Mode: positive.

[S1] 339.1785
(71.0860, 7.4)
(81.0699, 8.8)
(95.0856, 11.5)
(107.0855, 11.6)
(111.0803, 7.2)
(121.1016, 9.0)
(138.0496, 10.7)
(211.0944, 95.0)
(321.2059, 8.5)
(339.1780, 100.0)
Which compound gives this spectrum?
Best ion formula, uncertain: C16H28NaO6+. A better scan would help confirm this. Observed at 272 s.

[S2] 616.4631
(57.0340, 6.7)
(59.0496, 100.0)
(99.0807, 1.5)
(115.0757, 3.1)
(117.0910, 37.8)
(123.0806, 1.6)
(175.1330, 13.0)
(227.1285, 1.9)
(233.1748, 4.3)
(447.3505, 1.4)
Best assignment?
Likely PPG (10), CC(O)COC(C)COC(C)COC(C)COC(C)COC(C)COC(C)COC(C)COC(C)COC(C)CO (C30H62O11, [M+NH4]+). Class: Organooxygen compounds. Observed at 270 s.
Ranked candidates for C30H62O11 [M+NH4]+: 0.81 PPG (10), CC(O)COC(C)COC(C)COC(C)COC(C)COC(C)COC(C)COC(C)COC(C)COC(C)CO; 0.06 CC(O)COC(C)COC(C)COC(C)COC(C)COCC(C)OCC(C)OCC(C)OCC(C)OCC(C)O; 0.13 none of these

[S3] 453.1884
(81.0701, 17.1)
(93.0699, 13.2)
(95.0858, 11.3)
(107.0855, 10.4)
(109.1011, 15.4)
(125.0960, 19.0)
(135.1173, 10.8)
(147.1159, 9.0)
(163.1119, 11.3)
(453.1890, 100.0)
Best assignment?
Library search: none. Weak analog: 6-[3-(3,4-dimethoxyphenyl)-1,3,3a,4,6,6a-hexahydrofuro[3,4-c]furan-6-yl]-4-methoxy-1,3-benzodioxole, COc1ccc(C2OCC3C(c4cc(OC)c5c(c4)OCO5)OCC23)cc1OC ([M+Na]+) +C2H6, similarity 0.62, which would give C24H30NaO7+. Ranked ion formulas (unconfirmed): C24H30NaO7+ (87% of fragment height). Low-mass fragments fit 163.1119 C11H15O+, 125.0960 C8H13O+, 109.1011 C8H13+, 93.0699 C7H9+, 81.0701 C6H9+. Observed at 270 s.

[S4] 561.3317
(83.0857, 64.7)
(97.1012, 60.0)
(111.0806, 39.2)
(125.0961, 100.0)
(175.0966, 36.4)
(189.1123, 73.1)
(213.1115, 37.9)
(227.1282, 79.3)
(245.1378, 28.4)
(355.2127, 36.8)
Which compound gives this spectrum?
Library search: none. Formula: undetermined. Low-mass fragments fit 125.0961 C8H13O+, 111.0806 C7H11O+, 97.1012 C7H13+, 83.0857 C6H11+. Observed at 271 s.

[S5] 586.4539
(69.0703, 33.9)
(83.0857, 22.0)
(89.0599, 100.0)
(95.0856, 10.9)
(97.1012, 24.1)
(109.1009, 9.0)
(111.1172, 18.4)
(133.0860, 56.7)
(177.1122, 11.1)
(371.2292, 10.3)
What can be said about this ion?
Peaks explained: 133.0860 C6H13O3+, 89.0599 C4H9O2+, 69.0703 C5H9+. Tentatively CCCCCCCCCCCOCCOCCOCCOCCOCCOCCOCCOCCOCCO or a related isomer (C29H60O10, [M+NH4]+). Observed at 274 s.
Ranked candidates for C29H60O10 [M+NH4]+: 0.11 CCCCCCCCCCCC(O)COCCOCCOCCOCCOCCOCCOCCOCCO (in silico); 0.05 CCCCCCCCCCCOCCOCCOCCOCCOCCOCCOCCOCCOCCO; 0.84 none of these

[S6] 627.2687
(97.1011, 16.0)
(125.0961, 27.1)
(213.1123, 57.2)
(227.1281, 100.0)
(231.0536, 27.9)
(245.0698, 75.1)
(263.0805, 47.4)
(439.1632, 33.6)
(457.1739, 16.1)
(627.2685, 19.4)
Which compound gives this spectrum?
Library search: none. Formula: undetermined. Low-mass fragments fit 125.0961 C8H13O+, 97.1011 C7H13+. Observed at 275 s.

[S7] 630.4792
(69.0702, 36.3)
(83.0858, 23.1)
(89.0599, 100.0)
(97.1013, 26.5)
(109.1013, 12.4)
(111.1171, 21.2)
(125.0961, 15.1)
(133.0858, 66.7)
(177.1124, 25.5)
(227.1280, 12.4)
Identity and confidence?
Fragments: 133.0858 C6H13O3+, 89.0599 C4H9O2+. Tentatively CCCCCCCCCCCOCCOCCOCCOCCOCCOCCOCCOCCOCCOCCO or a related isomer (C31H64O11, [M+NH4]+). Observed at 274 s.
Ranked candidates for C31H64O11 [M+NH4]+: 0.07 CCCCCCCCCCCC(O)COCCOCCOCCOCCOCCOCCOCCOCCOCCO (in silico); 0.03 CCCCCCCCCCCOCCOCCOCCOCCOCCOCCOCCOCCOCCOCCO; 0.90 none of these

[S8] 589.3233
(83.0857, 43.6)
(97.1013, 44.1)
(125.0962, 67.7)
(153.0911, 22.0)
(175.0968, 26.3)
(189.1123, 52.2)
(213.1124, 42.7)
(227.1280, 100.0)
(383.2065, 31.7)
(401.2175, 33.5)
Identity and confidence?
Assigned ions: 227.1280 C12H19O4+, 125.0962 C8H13O+. Best ion formula, uncertain: C29H49O12+. Observed at 274 s.

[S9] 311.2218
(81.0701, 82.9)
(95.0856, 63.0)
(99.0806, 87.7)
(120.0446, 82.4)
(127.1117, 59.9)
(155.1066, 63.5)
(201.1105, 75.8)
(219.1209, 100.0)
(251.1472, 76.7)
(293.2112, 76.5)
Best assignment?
Best ion formula, uncertain: C18H31O4+. Observed at 273 s.

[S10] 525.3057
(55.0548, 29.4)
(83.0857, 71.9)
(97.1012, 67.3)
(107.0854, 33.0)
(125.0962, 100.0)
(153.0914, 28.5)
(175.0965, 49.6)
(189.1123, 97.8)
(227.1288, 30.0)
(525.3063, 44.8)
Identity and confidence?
Best ion formula, uncertain: C28H45O9+. Another ion of the same compound would help confirm this. Observed at 270 s.

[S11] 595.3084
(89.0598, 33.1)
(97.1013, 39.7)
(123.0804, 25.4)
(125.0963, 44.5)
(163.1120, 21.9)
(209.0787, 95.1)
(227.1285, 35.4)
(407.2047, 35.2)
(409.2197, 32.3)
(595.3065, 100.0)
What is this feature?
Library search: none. Ranked ion formulas (unconfirmed): C29H48NaO11+ (96% of fragment height). Low-mass fragments fit 163.1120 C11H15O+, 125.0963 C8H13O+, 123.0804 C8H11O+, 97.1013 C7H13+, 89.0598 C4H9O2+. Observed at 272 s.

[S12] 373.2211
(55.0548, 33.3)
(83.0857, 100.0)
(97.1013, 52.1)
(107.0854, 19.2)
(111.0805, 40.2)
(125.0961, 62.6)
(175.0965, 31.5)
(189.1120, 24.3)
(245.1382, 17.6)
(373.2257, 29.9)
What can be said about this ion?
Peaks explained: 125.0961 C8H13O+, 111.0805 C7H11O+, 97.1013 C7H13+, 83.0857 C6H11+. Best ion formula, uncertain: C19H33O7+. Observed at 270 s.

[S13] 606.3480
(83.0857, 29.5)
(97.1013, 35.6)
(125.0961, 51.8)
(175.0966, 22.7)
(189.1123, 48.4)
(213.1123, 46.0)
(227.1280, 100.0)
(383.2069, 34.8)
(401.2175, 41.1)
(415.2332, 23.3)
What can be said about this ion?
Assigned ions: 227.1280 C12H19O4+, 125.0961 C8H13O+. Best ion formula, uncertain: C29H52NO12+. Observed at 274 s.

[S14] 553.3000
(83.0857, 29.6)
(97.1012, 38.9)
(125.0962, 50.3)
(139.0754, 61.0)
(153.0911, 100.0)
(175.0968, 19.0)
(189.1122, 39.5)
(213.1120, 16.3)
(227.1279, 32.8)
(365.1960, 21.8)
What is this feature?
Best ion formula, uncertain: C29H45O10+. Another ion of the same compound would help confirm this. Observed at 275 s.

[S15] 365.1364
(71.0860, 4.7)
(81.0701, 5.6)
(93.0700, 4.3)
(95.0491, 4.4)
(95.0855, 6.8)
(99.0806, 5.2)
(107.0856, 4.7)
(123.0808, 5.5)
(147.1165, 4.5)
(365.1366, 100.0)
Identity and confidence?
Best ion formula, uncertain: C20H22NaO5+. A better scan would help confirm this. Observed at 273 s.

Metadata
Source: Homo sapiens
Mass spectrometer: Q Exactive
Preparation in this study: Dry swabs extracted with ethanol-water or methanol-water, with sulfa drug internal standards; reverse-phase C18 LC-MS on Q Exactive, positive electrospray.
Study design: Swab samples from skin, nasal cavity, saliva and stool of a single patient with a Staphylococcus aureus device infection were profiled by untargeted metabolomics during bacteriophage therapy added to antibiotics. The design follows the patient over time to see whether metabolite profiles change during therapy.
Treatment: bacteriophage therapy with antibiotics
Time: day 22
Method: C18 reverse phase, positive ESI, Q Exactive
Material: skin swab
Clinical group: Staphylococcus aureus device infection
Extract: ethanol-water (1:1)
Dataset: Bacteriophage
Tags: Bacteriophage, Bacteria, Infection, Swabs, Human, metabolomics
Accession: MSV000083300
